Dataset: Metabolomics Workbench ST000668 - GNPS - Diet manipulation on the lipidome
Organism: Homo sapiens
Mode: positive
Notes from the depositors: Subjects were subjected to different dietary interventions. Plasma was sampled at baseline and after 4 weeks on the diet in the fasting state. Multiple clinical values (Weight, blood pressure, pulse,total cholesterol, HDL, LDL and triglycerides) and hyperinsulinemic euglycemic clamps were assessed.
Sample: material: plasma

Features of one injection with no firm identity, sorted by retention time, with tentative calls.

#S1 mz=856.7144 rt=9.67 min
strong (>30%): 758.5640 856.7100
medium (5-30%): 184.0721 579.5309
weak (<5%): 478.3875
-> Best ion formula, uncertain: C50H99NO7P+. Much of the strong signal is not assigned to this ion.

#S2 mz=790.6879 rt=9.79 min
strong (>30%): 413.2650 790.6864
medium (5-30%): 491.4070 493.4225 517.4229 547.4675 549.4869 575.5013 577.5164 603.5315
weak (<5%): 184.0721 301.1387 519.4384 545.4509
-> Likely formula C49H88O6 ([M+NH4]+, ion C49H92NO6+). This scan alone may not settle the call. Confidence 0.80.
Peak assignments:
  413.2650 C26H37O4+
  491.4070 C31H55O4+
  493.4225 C31H57O4+
  517.4229 C33H57O4+
  519.4384 C33H59O4+
  547.4675 C35H63O4+
  549.4869 C35H65O4+
  575.5013 C37H67O4+
  577.5164 C37H69O4+
  603.5315 C39H71O4+ (C10H21NO2 lost)
  790.6864 C49H92NO6+ precursor

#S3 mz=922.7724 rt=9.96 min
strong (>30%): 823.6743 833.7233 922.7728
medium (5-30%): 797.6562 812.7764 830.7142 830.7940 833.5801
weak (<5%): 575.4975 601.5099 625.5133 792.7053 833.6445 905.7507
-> Best ion formula, uncertain: C59H102NO6+. The selected precursor is its M+2 isotope peak. Confidence 0.77.
